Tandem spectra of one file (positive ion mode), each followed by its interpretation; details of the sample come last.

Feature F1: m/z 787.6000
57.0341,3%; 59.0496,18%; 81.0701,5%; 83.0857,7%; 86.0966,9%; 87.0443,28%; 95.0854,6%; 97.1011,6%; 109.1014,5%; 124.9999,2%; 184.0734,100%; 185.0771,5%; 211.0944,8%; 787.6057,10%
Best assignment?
Best ion formula, uncertain: C44H85NO8P+. The selected precursor is its M+1 isotope peak. Confidence 0.55. tR 7.5 min.

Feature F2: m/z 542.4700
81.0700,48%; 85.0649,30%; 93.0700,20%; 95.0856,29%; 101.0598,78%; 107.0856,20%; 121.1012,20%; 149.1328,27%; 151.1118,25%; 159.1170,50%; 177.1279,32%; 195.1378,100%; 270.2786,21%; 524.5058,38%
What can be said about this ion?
Fragments with one fitting formula: 159.1170 C12H15+, 149.1328 C11H17+, 107.0856 C8H11+, 101.0598 C5H9O2+, 95.0856 C7H11+, 93.0700 C7H9+, 85.0649 C5H9O+, 81.0700 C6H9+. Candidate ion formulas, none certain: C32H65NO3P+ 0.10. tR 6.8 min.

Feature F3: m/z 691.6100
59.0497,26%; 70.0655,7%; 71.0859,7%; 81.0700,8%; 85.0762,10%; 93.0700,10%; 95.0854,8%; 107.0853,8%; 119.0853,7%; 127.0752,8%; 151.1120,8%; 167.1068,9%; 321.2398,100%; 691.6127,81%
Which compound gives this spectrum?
Fragments with one fitting formula: 151.1120 C10H15O+, 119.0853 C9H11+, 107.0853 C8H11+, 95.0854 C7H11+, 93.0700 C7H9+, 85.0762 C4H9N2+, 81.0700 C6H9+, 71.0859 C5H11+, 70.0655 C4H8N+, 59.0497 C3H7O+. tR 7.0 min.

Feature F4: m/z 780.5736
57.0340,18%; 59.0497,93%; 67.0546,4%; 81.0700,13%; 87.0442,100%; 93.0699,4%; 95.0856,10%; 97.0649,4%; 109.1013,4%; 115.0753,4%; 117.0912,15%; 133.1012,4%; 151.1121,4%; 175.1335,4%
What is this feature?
Fragments with one fitting formula: 117.0912 C6H13O2+, 95.0856 C7H11+, 87.0442 C4H7O2+, 81.0700 C6H9+, 59.0497 C3H7O+, 57.0340 C3H5O+. tR 7.5 min.

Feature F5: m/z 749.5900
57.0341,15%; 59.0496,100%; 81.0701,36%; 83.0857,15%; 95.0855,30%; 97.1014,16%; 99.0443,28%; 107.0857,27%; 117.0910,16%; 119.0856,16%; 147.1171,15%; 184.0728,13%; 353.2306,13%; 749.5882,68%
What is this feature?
Candidate ion formulas, none certain: C45H81O8+ 0.57; C40H81N2O10+ 0.14. Top candidate: [M+H]+ of C45H80O8. Under C45H81O8+: assigned ions: 147.1171 C11H15+, 119.0856 C9H11+, 117.0910 C6H13O2+, 107.0857 C8H11+, 99.0443 C5H7O2+, 97.1014 C7H13+, 95.0855 C7H11+, 83.0857 C6H11+, 81.0701 C6H9+, 59.0496 C3H7O+, 57.0341 C3H5O+. tR 7.4 min.

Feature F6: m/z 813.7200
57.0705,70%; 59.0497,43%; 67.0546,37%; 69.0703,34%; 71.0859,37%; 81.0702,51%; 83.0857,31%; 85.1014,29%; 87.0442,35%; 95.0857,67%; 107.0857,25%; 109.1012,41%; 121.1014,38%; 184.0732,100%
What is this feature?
Fragments with one fitting formula: 109.1012 C8H13+, 107.0857 C8H11+, 95.0857 C7H11+, 87.0442 C4H7O2+, 85.1014 C6H13+, 83.0857 C6H11+, 81.0702 C6H9+, 71.0859 C5H11+, 69.0703 C5H9+, 67.0546 C5H7+, 59.0497 C3H7O+, 57.0705 C4H9+. tR 7.4 min.

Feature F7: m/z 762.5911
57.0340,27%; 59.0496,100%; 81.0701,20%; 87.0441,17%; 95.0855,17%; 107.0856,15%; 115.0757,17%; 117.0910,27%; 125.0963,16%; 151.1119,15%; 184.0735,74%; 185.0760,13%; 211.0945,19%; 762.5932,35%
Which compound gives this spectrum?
Fragments with one fitting formula: 151.1119 C10H15O+, 115.0757 C6H11O2+, 107.0856 C8H11+, 95.0855 C7H11+, 87.0441 C4H7O2+, 81.0701 C6H9+, 59.0496 C3H7O+, 57.0340 C3H5O+. tR 7.0 min.

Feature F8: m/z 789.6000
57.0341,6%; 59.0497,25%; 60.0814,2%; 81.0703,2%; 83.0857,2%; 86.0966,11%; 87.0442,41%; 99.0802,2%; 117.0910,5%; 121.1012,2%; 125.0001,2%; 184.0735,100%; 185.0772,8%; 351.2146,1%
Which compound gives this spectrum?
Fragments with one fitting formula: 87.0442 C4H7O2+, 86.0966 C5H12N+, 59.0497 C3H7O+, 57.0341 C3H5O+. tR 7.4 min.

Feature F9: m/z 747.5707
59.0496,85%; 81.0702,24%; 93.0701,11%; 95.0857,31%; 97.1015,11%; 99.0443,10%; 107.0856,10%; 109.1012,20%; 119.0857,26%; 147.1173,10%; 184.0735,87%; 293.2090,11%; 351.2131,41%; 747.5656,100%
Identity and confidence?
Fragments with one fitting formula: 147.1173 C11H15+, 119.0857 C9H11+, 109.1012 C8H13+, 107.0856 C8H11+, 99.0443 C5H7O2+, 97.1015 C7H13+, 95.0857 C7H11+, 93.0701 C7H9+, 81.0702 C6H9+, 59.0496 C3H7O+. tR 7.4 min.

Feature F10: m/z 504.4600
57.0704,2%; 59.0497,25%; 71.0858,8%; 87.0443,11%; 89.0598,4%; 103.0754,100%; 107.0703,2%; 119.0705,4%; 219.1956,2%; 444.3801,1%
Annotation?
Candidate ion formulas, none certain: C29H62NO5+ 0.54. Top candidate: [M+NH4]+ of C29H58O5. Under C29H62NO5+: peaks explained: 119.0705 C5H11O3+, 103.0754 C5H11O2+, 87.0443 C4H7O2+, 71.0858 C5H11+, 59.0497 C3H7O+. tR 7.1 min.

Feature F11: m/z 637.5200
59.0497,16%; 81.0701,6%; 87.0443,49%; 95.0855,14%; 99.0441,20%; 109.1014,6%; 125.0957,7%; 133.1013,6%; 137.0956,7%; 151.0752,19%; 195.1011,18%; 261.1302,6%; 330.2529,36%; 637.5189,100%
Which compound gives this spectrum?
Best ion formula, uncertain: C42H69O4+. Another ion of the same compound would help confirm this. Confidence 0.65. tR 7.4 min.
Peak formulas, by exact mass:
- 59.0497 = C3H7O+
- 81.0701 = C6H9+
- 87.0443 = C4H7O2+
- 95.0855 = C7H11+
- 99.0441 = C5H7O2+
- 109.1014 = C8H13+
- 137.0956 = C9H13O+
- 151.0752 = C9H11O2+
- 195.1011 = C11H15O3+
- 637.5189 = C42H69O4+ (precursor)

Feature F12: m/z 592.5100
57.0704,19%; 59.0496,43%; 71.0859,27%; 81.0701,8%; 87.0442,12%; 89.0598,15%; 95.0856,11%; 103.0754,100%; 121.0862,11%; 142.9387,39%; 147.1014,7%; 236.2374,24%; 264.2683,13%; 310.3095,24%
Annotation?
Fragments with one fitting formula: 103.0754 C5H11O2+, 95.0856 C7H11+, 89.0598 C4H9O2+, 87.0442 C4H7O2+, 81.0701 C6H9+, 71.0859 C5H11+, 59.0496 C3H7O+, 57.0704 C4H9+. tR 7.0 min.

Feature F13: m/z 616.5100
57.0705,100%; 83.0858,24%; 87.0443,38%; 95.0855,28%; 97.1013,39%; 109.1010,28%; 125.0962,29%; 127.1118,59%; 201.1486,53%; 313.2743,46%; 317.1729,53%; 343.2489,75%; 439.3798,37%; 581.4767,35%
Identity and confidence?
Fragments with one fitting formula: 127.1118 C8H15O+, 109.1010 C8H13+, 97.1013 C7H13+, 95.0855 C7H11+, 87.0443 C4H7O2+, 83.0858 C6H11+, 57.0705 C4H9+. tR 6.8 min.

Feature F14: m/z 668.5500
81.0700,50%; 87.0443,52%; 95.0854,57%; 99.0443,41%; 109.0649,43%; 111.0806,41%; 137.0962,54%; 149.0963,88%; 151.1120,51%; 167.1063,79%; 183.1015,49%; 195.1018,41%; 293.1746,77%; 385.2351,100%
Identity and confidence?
Fragments with one fitting formula: 151.1120 C10H15O+, 149.0963 C10H13O+, 137.0962 C9H13O+, 111.0806 C7H11O+, 109.0649 C7H9O+, 99.0443 C5H7O2+, 95.0854 C7H11+, 87.0443 C4H7O2+, 81.0700 C6H9+. tR 7.2 min.

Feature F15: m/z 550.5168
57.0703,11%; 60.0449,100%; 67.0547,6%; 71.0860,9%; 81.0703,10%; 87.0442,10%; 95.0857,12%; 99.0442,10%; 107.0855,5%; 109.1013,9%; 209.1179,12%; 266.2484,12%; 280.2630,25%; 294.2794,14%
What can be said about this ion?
C35H68NO3+; most likely C35H69NO4 as [M+H-H2O]+. No structure assigned. Confidence 0.75. tR 6.9 min.
Peak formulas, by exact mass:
- 57.0703 = C4H9+
- 60.0449 = C2H6NO+
- 67.0547 = C5H7+
- 71.0860 = C5H11+
- 81.0703 = C6H9+
- 87.0442 = C4H7O2+
- 95.0857 = C7H11+
- 99.0442 = C5H7O2+
- 107.0855 = C8H11+
- 109.1013 = C8H13+
- 209.1179 = C12H17O3+
- 266.2484 = C17H32NO+
- 280.2630 = C18H34NO+
- 294.2794 = C19H36NO+

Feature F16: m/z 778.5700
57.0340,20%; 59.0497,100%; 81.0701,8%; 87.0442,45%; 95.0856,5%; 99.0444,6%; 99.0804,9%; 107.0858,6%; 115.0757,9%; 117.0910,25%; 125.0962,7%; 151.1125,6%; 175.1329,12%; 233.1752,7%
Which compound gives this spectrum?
Fragments with one fitting formula: 151.1125 C10H15O+, 115.0757 C6H11O2+, 107.0858 C8H11+, 99.0444 C5H7O2+, 95.0856 C7H11+, 87.0442 C4H7O2+, 81.0701 C6H9+, 59.0497 C3H7O+, 57.0340 C3H5O+. tR 6.9 min.

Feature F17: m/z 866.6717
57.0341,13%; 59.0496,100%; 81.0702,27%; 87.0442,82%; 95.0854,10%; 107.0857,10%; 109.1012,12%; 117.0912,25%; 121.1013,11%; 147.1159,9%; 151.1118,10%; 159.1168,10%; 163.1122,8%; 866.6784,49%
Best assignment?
Tentatively the lipid HexCer 42:1;O4 (C48H93NO10, [M+Na]+). Another ion of the same compound would help confirm this. Confidence 0.56. tR 7.2 min.
Peak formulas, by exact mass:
- 57.0341 = C3H5O+
- 59.0496 = C3H7O+
- 81.0702 = C6H9+
- 87.0442 = C4H7O2+
- 95.0854 = C7H11+
- 107.0857 = C8H11+
- 109.1012 = C8H13+
- 117.0912 = C6H13O2+
- 151.1118 = C10H15O+
- 159.1168 = C12H15+
- 163.1122 = C11H15O+
- 866.6784 = C48H93NNaO10+ (precursor)

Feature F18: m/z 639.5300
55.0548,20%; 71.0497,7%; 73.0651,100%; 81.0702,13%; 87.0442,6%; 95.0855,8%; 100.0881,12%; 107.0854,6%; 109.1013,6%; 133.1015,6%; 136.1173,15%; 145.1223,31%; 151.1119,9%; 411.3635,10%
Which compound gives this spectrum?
Fragments with one fitting formula: 151.1119 C10H15O+, 109.1013 C8H13+, 107.0854 C8H11+, 95.0855 C7H11+, 87.0442 C4H7O2+, 81.0702 C6H9+, 73.0651 C4H9O+, 71.0497 C4H7O+, 55.0548 C4H7+. Candidate ion formulas, none certain: C37H71N2O6+ 0.31. tR 7.0 min.

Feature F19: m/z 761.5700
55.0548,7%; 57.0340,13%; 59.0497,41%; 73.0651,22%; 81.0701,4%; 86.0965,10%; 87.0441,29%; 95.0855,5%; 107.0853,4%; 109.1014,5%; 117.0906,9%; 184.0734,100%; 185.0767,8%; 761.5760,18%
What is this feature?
Fragments with one fitting formula: 87.0441 C4H7O2+, 86.0965 C5H12N+, 73.0651 C4H9O+, 59.0497 C3H7O+, 57.0340 C3H5O+, 55.0548 C4H7+. tR 7.3 min.

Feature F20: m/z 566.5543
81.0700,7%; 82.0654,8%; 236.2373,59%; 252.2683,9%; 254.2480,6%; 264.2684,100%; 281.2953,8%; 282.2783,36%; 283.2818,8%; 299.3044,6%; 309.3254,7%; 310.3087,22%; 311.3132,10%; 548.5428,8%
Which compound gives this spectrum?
Fragments with one fitting formula: 82.0654 C5H8N+, 81.0700 C6H9+. tR 7.0 min.

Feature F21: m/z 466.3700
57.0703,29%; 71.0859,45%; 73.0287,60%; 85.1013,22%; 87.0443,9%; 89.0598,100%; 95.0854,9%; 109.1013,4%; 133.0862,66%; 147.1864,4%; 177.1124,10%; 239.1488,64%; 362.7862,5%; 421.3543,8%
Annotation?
Fragments with one fitting formula: 95.0854 C7H11+, 89.0598 C4H9O2+, 87.0443 C4H7O2+, 85.1013 C6H13+, 73.0287 C3H5O2+, 71.0859 C5H11+, 57.0703 C4H9+. tR 7.5 min.

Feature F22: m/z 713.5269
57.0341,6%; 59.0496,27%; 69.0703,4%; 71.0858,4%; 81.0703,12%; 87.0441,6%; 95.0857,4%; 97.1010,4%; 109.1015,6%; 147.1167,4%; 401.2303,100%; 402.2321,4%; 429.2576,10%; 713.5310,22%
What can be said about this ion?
Fragments with one fitting formula: 109.1015 C8H13+, 87.0441 C4H7O2+, 81.0703 C6H9+, 59.0496 C3H7O+, 57.0341 C3H5O+. tR 7.6 min.

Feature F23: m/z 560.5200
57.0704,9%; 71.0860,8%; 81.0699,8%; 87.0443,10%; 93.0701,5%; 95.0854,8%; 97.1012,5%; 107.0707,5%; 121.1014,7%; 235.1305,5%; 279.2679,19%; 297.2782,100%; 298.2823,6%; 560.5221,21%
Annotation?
Fragments with one fitting formula: 107.0707 C4H11O3+, 95.0854 C7H11+, 87.0443 C4H7O2+, 81.0699 C6H9+, 71.0860 C5H11+, 57.0704 C4H9+. tR 7.3 min.

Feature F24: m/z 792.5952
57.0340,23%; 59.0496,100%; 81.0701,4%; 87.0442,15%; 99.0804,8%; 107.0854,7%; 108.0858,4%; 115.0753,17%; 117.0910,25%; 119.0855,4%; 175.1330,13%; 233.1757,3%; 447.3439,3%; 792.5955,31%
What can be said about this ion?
Likely the lipid HexCer 38:2;O3 (C44H83NO9, [M+Na]+). Another ion of the same compound would help confirm this. Confidence 0.74. tR 7.3 min.
Peak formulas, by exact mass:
- 57.0340 = C3H5O+
- 59.0496 = C3H7O+
- 81.0701 = C6H9+
- 87.0442 = C4H7O2+
- 99.0804 = C6H11O+
- 107.0854 = C8H11+
- 115.0753 = C6H11O2+
- 117.0910 = C6H13O2+
- 175.1330 = C9H19O3+
- 792.5955 = C44H83NNaO9+ (precursor)

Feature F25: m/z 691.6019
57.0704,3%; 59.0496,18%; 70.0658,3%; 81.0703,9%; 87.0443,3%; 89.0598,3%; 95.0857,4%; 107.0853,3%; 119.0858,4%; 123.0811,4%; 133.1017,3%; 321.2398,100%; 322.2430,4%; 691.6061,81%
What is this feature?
Fragments with one fitting formula: 81.0703 C6H9+, 59.0496 C3H7O+. tR 7.5 min.

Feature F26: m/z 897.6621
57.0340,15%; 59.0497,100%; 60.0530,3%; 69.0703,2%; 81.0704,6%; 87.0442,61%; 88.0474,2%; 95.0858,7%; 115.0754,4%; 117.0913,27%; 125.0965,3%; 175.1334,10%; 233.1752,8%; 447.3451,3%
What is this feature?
Fragments with one fitting formula: 117.0913 C6H13O2+, 95.0858 C7H11+, 87.0442 C4H7O2+, 81.0704 C6H9+, 59.0497 C3H7O+, 57.0340 C3H5O+. tR 7.5 min.

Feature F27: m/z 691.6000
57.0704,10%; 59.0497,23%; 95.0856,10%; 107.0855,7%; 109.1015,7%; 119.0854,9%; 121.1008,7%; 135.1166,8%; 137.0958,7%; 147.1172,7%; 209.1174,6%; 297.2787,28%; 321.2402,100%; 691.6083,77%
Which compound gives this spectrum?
Fragments with one fitting formula: 147.1172 C11H15+, 135.1166 C10H15+, 119.0854 C9H11+, 109.1015 C8H13+, 107.0855 C8H11+, 95.0856 C7H11+, 59.0497 C3H7O+, 57.0704 C4H9+. Candidate ion formulas, none certain: C42H79N2O5+ 0.19. tR 7.2 min.

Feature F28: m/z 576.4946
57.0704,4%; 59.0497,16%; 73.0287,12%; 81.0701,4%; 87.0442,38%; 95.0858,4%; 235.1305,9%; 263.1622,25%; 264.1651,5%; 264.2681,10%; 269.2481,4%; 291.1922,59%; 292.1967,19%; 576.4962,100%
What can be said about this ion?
Likely the lipid Cer 34:1;O3 (C34H67NO4, [M+Na]+). Another ion of the same compound would help confirm this. Confidence 0.80. tR 7.3 min.
Peak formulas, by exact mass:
- 57.0704 = C4H9+
- 59.0497 = C3H7O+
- 73.0287 = C3H5O2+
- 81.0701 = C6H9+
- 87.0442 = C4H7O2+
- 95.0858 = C7H11+
- 235.1305 = C12H20NaO3+
- 263.1622 = C14H24NaO3+
- 264.2681 = C18H34N+
- 269.2481 = C17H33O2+
- 291.1922 = C16H28NaO3+
- 576.4962 = C34H67NNaO4+ (precursor)

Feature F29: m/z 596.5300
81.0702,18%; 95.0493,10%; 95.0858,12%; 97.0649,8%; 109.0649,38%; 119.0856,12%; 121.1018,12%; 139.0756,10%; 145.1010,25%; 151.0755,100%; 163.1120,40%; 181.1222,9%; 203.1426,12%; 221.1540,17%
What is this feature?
Fragments with one fitting formula: 163.1120 C11H15O+, 145.1010 C11H13+, 119.0856 C9H11+, 109.0649 C7H9O+, 97.0649 C6H9O+, 95.0858 C7H11+, 95.0493 C6H7O+, 81.0702 C6H9+. tR 7.4 min.

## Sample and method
Source: Homo sapiens
Acquired on: Q Exactive
Extract: ethanol-water (9:1)
Material: anal region
Clinical group: healthy
Method: C18 positive ESI, Q Exactive
Data set: Amerindians UrbanizationGradient
